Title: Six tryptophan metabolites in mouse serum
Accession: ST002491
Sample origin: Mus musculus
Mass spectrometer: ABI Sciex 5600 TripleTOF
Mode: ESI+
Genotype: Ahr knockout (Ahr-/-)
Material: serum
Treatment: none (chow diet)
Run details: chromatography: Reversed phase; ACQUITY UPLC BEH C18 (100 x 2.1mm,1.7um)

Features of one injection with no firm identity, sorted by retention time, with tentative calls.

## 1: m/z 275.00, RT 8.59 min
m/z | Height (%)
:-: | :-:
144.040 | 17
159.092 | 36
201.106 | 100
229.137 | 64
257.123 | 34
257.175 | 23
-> Likely inorganic or metal-containing ion. A better scan would help confirm this.

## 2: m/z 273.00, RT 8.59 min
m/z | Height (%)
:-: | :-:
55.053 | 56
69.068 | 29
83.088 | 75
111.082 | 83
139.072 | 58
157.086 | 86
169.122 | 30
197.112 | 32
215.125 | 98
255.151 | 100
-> Likely inorganic or metal-containing ion. A better scan would help confirm this.

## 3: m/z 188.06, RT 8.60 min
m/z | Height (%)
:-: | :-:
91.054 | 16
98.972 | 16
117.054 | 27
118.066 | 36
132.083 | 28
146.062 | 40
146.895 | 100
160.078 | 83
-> Likely inorganic or metal-containing ion. A better scan would help confirm this.

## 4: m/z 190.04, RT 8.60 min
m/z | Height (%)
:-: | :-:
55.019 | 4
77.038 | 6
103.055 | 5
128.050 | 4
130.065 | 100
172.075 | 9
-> Likely inorganic or metal-containing ion. A better scan would help confirm this.

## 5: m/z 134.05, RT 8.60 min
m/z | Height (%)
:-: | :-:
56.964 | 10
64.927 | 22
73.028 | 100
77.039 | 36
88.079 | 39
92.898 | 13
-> Likely inorganic or metal-containing ion. A better scan would help confirm this.

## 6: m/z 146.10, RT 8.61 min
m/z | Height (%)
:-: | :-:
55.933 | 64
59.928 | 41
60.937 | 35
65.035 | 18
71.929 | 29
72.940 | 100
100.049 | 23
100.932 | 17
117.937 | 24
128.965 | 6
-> Likely inorganic or metal-containing ion.

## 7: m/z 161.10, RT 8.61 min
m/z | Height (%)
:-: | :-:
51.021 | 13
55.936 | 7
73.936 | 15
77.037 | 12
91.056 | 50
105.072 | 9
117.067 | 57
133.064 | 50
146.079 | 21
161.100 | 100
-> Likely inorganic or metal-containing ion. A better scan would help confirm this.

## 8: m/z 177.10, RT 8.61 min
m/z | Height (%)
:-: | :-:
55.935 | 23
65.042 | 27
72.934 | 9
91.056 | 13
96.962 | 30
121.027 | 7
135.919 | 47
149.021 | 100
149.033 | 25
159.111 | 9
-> Likely inorganic or metal-containing ion. A better scan would help confirm this.
